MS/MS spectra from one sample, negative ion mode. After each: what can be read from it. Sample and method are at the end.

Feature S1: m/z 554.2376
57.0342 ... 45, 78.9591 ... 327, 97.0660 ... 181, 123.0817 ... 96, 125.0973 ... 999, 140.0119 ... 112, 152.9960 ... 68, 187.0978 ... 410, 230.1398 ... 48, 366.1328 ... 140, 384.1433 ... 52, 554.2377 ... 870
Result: Tentatively the lipid PE 18:2;O4 (C23H42NO12P, [M-H]-).
Peak assignments: 57.0342: C3H5O-; 78.9591: O3P-; 97.0660: C6H9O-; 123.0817: C8H11O-; 125.0973: C8H13O-; 140.0119: C2H7NO4P-; 152.9960: C3H6O5P-; 187.0978: C9H15O4-; 230.1398: C11H20NO4-; 366.1328: C14H25NO8P-; 384.1433: C14H27NO9P-; 554.2377: C23H41NO12P- precursor

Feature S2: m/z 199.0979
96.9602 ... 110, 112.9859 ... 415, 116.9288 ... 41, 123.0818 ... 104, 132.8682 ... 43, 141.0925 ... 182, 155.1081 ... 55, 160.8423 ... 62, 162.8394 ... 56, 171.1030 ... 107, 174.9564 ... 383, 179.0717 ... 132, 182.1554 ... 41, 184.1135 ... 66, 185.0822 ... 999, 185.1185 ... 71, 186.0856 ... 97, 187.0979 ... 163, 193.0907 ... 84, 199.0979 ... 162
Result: Tentative composition C10H15O4-. A better scan would help confirm this.
Peak assignments: 123.0818: C8H11O- (loss of C2H4O3); 141.0925: C8H13O2- (loss of C2H2O2); 155.1081: C9H15O2- (loss of CO2); 171.1030: C9H15O3- (loss of CO); 185.0822: C9H13O4- (loss of CH2); 199.0979: C10H15O4- precursor
Chance of each structure for C10H16O4 [M-H]-: 6% 2,7-dimethyloct-4-enedioic acid, CC(CC=CCC(C)C(=O)O)C(=O)O; 4% 2,6R-Dimethyl-2E-octen-1,8-dioic acid, CC(=CCCC(C)CC(=O)O)C(=O)O; 90% none of these

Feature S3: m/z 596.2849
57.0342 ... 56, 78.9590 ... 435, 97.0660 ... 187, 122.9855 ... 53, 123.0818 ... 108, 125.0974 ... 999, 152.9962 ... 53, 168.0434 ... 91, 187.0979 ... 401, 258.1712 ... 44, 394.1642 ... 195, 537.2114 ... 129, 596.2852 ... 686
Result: Tentatively the lipid PC 18:2;O4 (C26H48NO12P, [M-H]-).
Peak assignments: 57.0342: C3H5O-; 78.9590: O3P-; 97.0660: C6H9O-; 122.9855: C2H4O4P-; 123.0818: C8H11O-; 125.0974: C8H13O-; 152.9962: C3H6O5P-; 168.0434: C4H11NO4P-; 187.0979: C9H15O4-; 258.1712: C13H24NO4-; 394.1642: C16H29NO8P-; 537.2114: C23H38O12P- (loss of C3H9N); 596.2852: C26H47NO12P- precursor

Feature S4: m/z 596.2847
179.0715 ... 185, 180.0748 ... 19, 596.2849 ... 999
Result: Tentatively the lipid PC 18:2;O4 (C26H48NO12P, [M-H]-). A better scan would help confirm this.
Peak assignments: 179.0715: C10H11O3-; 596.2849: C26H47NO12P- precursor

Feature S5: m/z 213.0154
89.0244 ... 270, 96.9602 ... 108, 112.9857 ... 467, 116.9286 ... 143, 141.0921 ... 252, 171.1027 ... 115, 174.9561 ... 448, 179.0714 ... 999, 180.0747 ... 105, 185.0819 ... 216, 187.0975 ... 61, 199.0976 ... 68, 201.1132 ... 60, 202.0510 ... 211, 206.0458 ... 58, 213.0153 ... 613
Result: Fragments with one fitting formula: 89.0244 C3H5O3-. Often a marker: 89.0244 (lactate); isomers are possible.

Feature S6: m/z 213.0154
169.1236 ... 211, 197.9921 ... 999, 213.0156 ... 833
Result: Tentative composition C7H5N2O6-. Likely class: Phenols.
Chance of each structure for C7H6N2O6 [M-H]-: 12% 2-Methoxy-4,6-dinitrophenol, COc1cc([N+](=O)[O-])cc([N+](=O)[O-])c1O; 4% 2-methoxy-3,4-dinitrophenol, COc1c(O)ccc([N+](=O)[O-])c1[N+](=O)[O-]; 3% 3,5-dinitroguaiacol, COc1c(O)cc([N+](=O)[O-])cc1[N+](=O)[O-]; 81% none of these

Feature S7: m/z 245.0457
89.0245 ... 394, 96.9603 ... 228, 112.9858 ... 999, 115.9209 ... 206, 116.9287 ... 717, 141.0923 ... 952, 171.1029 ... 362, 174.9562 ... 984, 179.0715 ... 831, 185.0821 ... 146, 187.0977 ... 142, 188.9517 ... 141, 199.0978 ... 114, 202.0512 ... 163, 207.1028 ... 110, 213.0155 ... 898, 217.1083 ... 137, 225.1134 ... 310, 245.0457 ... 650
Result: The ion is C13H9O5-. A better scan would help confirm this. Some main peaks are unassigned, so the spectrum may be mixed.

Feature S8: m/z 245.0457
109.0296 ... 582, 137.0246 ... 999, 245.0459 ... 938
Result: C13H9O5-; most likely C13H10O5 as [M-H]-. No structure assigned.
Peak assignments: 109.0296: C6H5O2-; 137.0246: C7H5O3-; 245.0459: C13H9O5- precursor

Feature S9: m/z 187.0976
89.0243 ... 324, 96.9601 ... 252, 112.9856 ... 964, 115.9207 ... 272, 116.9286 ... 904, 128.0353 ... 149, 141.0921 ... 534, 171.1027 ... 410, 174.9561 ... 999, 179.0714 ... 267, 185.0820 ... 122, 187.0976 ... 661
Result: Tentative composition C9H15O4-. Some main peaks are unassigned, so the spectrum may be mixed.

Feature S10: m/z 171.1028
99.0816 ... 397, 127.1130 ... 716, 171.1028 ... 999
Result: Tentative composition C9H15O3-. A better scan would help confirm this.
Peak assignments: 99.0816: C6H11O- (loss of C3H4O2); 127.1130: C8H15O- (loss of CO2); 171.1028: C9H15O3- precursor

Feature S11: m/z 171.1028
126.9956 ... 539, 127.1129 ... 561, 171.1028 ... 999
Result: Tentative composition C9H15O3-. A better scan would help confirm this.
Peak assignments: 127.1129: C8H15O- (loss of CO2); 171.1028: C9H15O3- precursor

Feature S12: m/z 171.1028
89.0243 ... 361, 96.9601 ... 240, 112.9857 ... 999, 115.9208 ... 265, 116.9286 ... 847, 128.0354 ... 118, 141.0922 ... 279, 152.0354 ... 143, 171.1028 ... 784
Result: Tentative composition C9H15O3-. Some main peaks are unassigned, so the spectrum may be mixed.

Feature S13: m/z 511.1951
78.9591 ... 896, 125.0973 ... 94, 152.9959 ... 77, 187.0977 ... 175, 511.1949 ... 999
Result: Tentatively the lipid PA 18:2;O4 (C21H37O12P, [M-H]-).
Peak assignments: 78.9591: O3P-; 125.0973: C8H13O-; 152.9959: C3H6O5P-; 187.0977: C9H15O4-; 511.1949: C21H36O12P- precursor

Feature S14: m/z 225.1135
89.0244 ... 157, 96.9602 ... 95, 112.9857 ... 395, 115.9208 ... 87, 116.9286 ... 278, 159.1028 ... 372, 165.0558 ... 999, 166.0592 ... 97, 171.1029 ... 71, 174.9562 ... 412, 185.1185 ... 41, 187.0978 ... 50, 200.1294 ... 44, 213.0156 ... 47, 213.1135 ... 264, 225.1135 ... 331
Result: Tentative composition C12H17O4-.
Peak assignments: 89.0244: C3H5O3-; 159.1028: C8H15O3- (loss of C4H2O); 165.0558: C9H9O3- (loss of C3H8O); 171.1029: C9H15O3- (loss of C3H2O); 187.0978: C9H15O4- (loss of C3H2); 225.1135: C12H17O4- precursor

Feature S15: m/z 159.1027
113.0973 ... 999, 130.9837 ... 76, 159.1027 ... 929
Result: The ion is C8H15O3-.
Peak assignments: 113.0973: C7H13O- (loss of CH2O2); 159.1027: C8H15O3- precursor

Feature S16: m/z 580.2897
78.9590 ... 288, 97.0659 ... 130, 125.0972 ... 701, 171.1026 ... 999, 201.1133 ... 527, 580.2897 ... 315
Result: Tentative composition C26H47NO11P-. Likely class: Glycerophospholipids.
Peak assignments: 78.9590: O3P-; 97.0659: C6H9O-; 125.0972: C8H13O-; 171.1026: C9H15O3-; 201.1133: C10H17O4-; 580.2897: C26H47NO11P- precursor

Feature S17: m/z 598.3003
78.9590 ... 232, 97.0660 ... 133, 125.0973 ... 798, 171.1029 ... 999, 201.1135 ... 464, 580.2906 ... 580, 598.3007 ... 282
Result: C26H49NO12P-; most likely C26H50NO12P as [M-H]-. No structure assigned.
Peak assignments: 78.9590: O3P-; 97.0660: C6H9O-; 125.0973: C8H13O-; 171.1029: C9H15O3-; 201.1135: C10H17O4-; 580.2906: C26H47NO11P- (loss of H2O); 598.3007: C26H49NO12P- precursor
Chance of each structure for C26H50NO12P [M-H]-: 6% C[N+](C)(C)CCOP(=O)([O-])OCC(COC(O)CCCCCCCC(=O)O)OC(=O)CCCCCCCC(=O)O (in silico); 4% C[N+](C)(C)CCOP(=O)([O-])OCC(O)COC(=O)CCCCCCCC1OOC(CCCCCCCC(=O)O)O1 (in silico); 3% C[N+](C)(C)CCOP(=O)([O-])OCC(CO)OC(=O)CCCCCCCC1OOC(CCCCCCCC(=O)O)O1 (in silico); 87% none of these

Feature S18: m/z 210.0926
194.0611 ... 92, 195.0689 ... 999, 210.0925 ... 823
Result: C14H12NO-; most likely C14H13NO as [M-H]-. No structure assigned. Likely class: Indoles and derivatives.
Peak assignments: 194.0611: C13H8NO- (loss of CH4); 195.0689: C13H9NO-•; 210.0925: C14H12NO- precursor

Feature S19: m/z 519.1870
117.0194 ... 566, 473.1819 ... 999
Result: The ion is C26H31O11-.
Peak assignments: 117.0194: C4H5O4-; 473.1819: C25H29O9- (loss of CH2O2)
